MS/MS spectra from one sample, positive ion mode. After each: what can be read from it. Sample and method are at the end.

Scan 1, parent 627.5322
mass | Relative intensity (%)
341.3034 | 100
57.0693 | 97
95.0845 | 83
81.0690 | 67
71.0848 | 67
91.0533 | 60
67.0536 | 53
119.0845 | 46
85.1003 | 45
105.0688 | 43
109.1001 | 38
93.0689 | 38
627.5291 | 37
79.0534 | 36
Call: Tentative composition C41H71O4+. Elutes at 16.4 min.
Peak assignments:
  627.5291 C41H71O4+ (precursor)
  341.3034 C21H41O3+
  119.0845 C9H11+
  109.1001 C8H13+
  105.0688 C8H9+
  95.0845 C7H11+
  93.0689 C7H9+
  91.0533 C7H7+
  85.1003 C6H13+
  81.0690 C6H9+
  79.0534 C6H7+
  71.0848 C5H11+
  67.0536 C5H7+
  57.0693 C4H9+

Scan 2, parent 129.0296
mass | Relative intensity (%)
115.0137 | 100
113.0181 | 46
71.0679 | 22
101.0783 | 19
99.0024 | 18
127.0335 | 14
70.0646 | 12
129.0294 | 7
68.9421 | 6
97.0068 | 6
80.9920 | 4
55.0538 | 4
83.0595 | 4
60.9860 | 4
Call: Reads as magnesium adduct ion (MgC6H5N2+). Elutes at 16.4 min.

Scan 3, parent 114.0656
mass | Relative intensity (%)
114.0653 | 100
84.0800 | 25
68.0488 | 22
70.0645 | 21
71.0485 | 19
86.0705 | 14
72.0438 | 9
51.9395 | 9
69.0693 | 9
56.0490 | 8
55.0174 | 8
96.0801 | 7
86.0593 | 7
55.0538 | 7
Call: C4H8N3O+; most likely C4H7N3O as [M+H]+. No structure assigned. Elutes at 16.4 min.

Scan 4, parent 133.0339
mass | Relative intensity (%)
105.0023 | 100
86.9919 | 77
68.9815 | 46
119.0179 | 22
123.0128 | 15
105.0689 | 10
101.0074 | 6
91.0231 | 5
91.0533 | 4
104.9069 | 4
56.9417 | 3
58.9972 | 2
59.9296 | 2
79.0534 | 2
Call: Reads as magnesium adduct ion (MgC3H9O4+). Elutes at 16.4 min.

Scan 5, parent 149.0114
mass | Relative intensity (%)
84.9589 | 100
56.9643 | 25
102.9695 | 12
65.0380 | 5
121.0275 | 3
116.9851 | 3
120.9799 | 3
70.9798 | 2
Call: Reads as calcium adduct ion (CaC3H9O4+). Elutes at 16.4 min.

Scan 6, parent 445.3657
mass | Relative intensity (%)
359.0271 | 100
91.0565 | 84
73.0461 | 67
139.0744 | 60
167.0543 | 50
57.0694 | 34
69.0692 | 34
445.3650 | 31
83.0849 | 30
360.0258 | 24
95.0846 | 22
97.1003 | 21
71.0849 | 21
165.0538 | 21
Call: By mass alone: 139.0744 C8H11O2+, 97.1003 C7H13+, 95.0846 C7H11+, 83.0849 C6H11+, 71.0849 C5H11+, 69.0692 C5H9+, 57.0694 C4H9+. Elutes at 16.4 min.

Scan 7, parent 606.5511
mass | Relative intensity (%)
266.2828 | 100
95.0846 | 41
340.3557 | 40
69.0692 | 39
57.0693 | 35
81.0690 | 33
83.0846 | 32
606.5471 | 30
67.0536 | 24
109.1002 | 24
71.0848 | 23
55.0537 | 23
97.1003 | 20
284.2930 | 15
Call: Tentative composition C39H73O4+. The selected precursor is its M+1 isotope peak. Elutes at 16.4 min.

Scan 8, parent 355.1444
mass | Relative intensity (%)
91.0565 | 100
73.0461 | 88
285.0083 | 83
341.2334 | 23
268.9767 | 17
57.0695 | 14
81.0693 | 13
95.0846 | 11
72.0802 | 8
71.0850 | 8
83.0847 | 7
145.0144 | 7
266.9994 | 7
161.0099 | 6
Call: Reads as siloxane background ion. Elutes at 16.4 min.

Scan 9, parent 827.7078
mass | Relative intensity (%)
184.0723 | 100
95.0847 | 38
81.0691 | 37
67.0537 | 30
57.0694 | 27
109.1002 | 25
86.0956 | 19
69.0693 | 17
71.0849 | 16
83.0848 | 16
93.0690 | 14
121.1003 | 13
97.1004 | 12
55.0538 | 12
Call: By mass alone: 121.1003 C9H13+, 109.1002 C8H13+, 97.1004 C7H13+, 95.0847 C7H11+, 93.0690 C7H9+, 86.0956 C5H12N+, 83.0848 C6H11+, 81.0691 C6H9+, 71.0849 C5H11+, 69.0693 C5H9+, 67.0537 C5H7+, 57.0694 C4H9+, 55.0538 C4H7+. Elutes at 16.4 min.

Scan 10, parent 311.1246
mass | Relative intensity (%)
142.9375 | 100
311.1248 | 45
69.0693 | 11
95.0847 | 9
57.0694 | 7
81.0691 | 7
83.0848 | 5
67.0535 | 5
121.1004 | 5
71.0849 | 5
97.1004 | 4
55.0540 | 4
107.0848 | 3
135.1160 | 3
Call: By mass alone: 95.0847 C7H11+, 83.0848 C6H11+, 81.0691 C6H9+, 69.0693 C5H9+, 67.0535 C5H7+, 57.0694 C4H9+. Elutes at 16.4 min.

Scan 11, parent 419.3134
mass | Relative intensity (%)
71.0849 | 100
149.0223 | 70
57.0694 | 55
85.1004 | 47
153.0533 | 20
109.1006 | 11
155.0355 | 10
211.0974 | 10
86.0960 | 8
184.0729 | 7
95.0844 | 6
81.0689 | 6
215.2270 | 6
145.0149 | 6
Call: Ranked ion formulas (unconfirmed): C26H43O4+ (68% of fragment height). Assuming C26H43O4+: fragment formulas: 153.0533 C8H9O3+, 149.0223 C8H5O3+, 109.1006 C8H13+, 95.0844 C7H11+, 85.1004 C6H13+, 81.0689 C6H9+, 71.0849 C5H11+, 57.0694 C4H9+. Elutes at 16.4 min.

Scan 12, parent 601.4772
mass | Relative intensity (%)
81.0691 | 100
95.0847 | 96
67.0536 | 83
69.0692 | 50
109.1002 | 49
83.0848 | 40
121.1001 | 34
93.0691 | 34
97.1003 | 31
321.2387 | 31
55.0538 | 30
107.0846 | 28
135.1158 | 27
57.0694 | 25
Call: Tentative composition C36H66NaO5+. Elutes at 16.5 min.
Peak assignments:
  135.1158 C10H15+
  121.1001 C9H13+
  109.1002 C8H13+
  107.0846 C8H11+
  97.1003 C7H13+
  95.0847 C7H11+
  93.0691 C7H9+
  83.0848 C6H11+
  81.0691 C6H9+
  69.0692 C5H9+
  67.0536 C5H7+
  57.0694 C4H9+
  55.0538 C4H7+

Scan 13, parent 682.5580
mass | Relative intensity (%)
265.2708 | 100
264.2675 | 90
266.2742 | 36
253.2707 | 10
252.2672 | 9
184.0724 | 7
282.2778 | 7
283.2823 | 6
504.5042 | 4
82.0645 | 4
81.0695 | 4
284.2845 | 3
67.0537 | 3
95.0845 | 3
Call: Tentative composition C40H76NO7+. Much of the strong signal is not assigned to this ion. Elutes at 16.5 min.

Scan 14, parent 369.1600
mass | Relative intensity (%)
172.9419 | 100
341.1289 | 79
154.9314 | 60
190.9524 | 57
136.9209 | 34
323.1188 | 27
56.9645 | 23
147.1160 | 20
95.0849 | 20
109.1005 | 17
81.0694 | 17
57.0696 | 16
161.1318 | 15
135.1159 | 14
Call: By mass alone: 161.1318 C12H17+, 147.1160 C11H15+, 135.1159 C10H15+, 109.1005 C8H13+, 95.0849 C7H11+, 81.0694 C6H9+, 57.0696 C4H9+. Elutes at 16.5 min.

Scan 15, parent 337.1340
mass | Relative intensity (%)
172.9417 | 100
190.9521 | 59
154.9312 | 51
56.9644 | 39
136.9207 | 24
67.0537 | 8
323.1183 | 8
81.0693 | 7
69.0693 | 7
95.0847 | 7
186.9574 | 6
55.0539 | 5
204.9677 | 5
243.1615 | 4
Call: By mass alone: 95.0847 C7H11+, 81.0693 C6H9+, 69.0693 C5H9+, 67.0537 C5H7+, 55.0539 C4H7+. Elutes at 16.5 min.

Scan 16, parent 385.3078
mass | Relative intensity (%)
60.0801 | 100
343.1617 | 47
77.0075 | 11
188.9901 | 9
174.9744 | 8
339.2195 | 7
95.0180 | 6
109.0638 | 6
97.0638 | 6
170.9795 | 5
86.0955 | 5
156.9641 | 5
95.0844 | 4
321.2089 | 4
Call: By mass alone: 109.0638 C7H9O+, 97.0638 C6H9O+, 60.0801 C3H10N+. Elutes at 16.5 min.

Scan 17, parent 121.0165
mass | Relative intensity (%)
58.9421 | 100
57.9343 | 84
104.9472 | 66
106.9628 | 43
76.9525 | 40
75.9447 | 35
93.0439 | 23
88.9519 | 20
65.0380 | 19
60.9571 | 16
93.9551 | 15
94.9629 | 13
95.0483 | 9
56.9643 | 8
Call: Reads as inorganic or metal-containing ion. Elutes at 16.5 min.

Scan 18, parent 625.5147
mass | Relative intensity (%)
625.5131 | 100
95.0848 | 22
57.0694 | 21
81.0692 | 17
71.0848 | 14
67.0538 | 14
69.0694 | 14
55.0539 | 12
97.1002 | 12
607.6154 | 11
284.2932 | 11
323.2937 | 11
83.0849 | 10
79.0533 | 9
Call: C41H69O4+; most likely C41H70O5 as [M+H-H2O]+. No structure assigned. A better scan would help confirm this. Elutes at 16.5 min.
Peak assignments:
  625.5131 C41H69O4+ (precursor)
  97.1002 C7H13+
  95.0848 C7H11+
  83.0849 C6H11+
  81.0692 C6H9+
  79.0533 C6H7+
  71.0848 C5H11+
  69.0694 C5H9+
  67.0538 C5H7+
  57.0694 C4H9+
  55.0539 C4H7+

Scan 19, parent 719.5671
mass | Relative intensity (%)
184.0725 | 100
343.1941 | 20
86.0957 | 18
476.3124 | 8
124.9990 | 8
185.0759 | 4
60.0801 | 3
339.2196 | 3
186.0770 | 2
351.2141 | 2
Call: C39H80N2O7P+; most likely C39H79N2O7P as [M+H]+. No structure assigned. Elutes at 16.5 min.
Peak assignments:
  184.0725 C5H15NO4P+
  124.9990 C2H6O4P+
  86.0957 C5H12N+

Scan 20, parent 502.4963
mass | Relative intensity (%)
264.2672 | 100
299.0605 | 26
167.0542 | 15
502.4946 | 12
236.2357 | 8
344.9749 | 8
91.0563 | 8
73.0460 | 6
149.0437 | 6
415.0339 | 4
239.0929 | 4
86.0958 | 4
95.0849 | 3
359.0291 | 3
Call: Tentatively the lipid Cer 34:1;O2 (C34H67NO3, [M+H-2H2O]+). Elutes at 16.5 min.
Peak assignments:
  502.4946 C34H64NO+ (precursor)
  264.2672 C18H34N+
  236.2357 C16H30N+

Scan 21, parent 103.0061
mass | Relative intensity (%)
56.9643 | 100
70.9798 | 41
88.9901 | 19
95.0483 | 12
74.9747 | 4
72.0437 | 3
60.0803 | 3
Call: Reads as calcium adduct ion (CaC2H7O2+). Elutes at 16.5 min.

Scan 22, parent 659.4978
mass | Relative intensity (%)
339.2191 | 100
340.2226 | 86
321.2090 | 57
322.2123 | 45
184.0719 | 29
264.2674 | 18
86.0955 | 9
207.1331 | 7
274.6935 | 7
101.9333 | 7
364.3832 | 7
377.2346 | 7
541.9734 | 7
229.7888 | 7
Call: Tentative composition C39H72KO5+. Another ion of the same compound would help confirm this. Elutes at 16.5 min.

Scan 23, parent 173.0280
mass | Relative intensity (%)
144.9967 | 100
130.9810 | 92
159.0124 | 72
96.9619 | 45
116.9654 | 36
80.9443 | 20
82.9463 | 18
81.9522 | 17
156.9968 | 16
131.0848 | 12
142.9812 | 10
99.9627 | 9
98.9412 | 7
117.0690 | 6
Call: Reads as inorganic or metal-containing ion. A better scan would help confirm this. Elutes at 16.5 min.

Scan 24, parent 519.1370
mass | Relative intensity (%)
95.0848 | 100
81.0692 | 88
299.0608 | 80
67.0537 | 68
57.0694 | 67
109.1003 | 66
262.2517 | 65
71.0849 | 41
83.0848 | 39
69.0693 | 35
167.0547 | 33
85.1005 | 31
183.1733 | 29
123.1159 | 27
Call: By mass alone: 167.0547 C6H7N4O2+, 123.1159 C9H15+, 109.1003 C8H13+, 95.0848 C7H11+, 85.1005 C6H13+, 83.0848 C6H11+, 81.0692 C6H9+, 71.0849 C5H11+, 69.0693 C5H9+, 67.0537 C5H7+, 57.0694 C4H9+. Elutes at 16.5 min.

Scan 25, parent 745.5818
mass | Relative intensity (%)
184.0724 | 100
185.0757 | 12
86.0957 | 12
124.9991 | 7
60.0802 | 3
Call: Tentative composition C41H82N2O7P+. Another ion of the same compound would help confirm this. Elutes at 16.5 min.
Peak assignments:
  184.0724 C5H15NO4P+
  124.9991 C2H6O4P+
  86.0957 C5H12N+

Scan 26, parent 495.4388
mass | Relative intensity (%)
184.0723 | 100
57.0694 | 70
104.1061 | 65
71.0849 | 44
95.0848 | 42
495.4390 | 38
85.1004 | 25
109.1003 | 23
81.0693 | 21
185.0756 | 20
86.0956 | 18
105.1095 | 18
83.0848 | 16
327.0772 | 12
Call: By mass alone: 109.1003 C8H13+, 104.1061 C5H14NO+, 95.0848 C7H11+, 86.0956 C5H12N+, 85.1004 C6H13+, 83.0848 C6H11+, 81.0693 C6H9+, 71.0849 C5H11+, 57.0694 C4H9+. Often a marker: 104.1061 (choline); isomers are possible. Elutes at 16.6 min.

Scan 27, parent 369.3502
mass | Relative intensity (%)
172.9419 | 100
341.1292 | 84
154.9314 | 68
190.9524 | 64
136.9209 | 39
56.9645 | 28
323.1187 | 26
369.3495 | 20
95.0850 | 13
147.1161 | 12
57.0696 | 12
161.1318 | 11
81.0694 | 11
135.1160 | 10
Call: Composition C27H45+; not identified further. A better scan would help confirm this. Much of the strong signal is not assigned to this ion. Elutes at 16.6 min.

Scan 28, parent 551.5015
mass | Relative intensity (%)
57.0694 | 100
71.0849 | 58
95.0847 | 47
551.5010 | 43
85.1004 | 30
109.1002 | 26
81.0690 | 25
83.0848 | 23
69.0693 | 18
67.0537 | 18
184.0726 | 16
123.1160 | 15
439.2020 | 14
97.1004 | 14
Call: By mass alone: 123.1160 C9H15+, 109.1002 C8H13+, 97.1004 C7H13+, 95.0847 C7H11+, 85.1004 C6H13+, 83.0848 C6H11+, 81.0690 C6H9+, 71.0849 C5H11+, 69.0693 C5H9+, 67.0537 C5H7+, 57.0694 C4H9+. Elutes at 16.6 min.

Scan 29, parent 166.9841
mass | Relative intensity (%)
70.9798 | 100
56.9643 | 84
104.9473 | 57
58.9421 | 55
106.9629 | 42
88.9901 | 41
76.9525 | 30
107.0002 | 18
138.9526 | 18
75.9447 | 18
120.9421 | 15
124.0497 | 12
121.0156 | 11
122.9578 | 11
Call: Reads as inorganic or metal-containing ion. Elutes at 16.6 min.

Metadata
Species: Homo sapiens
MS platform: Orbitrap Fusion Lumos
This injection: extract: cold ethanol protein precipitation; group: suite 1 material B; material: plasma (NIST RM 8231 suite); method: C18 HSS T3, positive mode
Title: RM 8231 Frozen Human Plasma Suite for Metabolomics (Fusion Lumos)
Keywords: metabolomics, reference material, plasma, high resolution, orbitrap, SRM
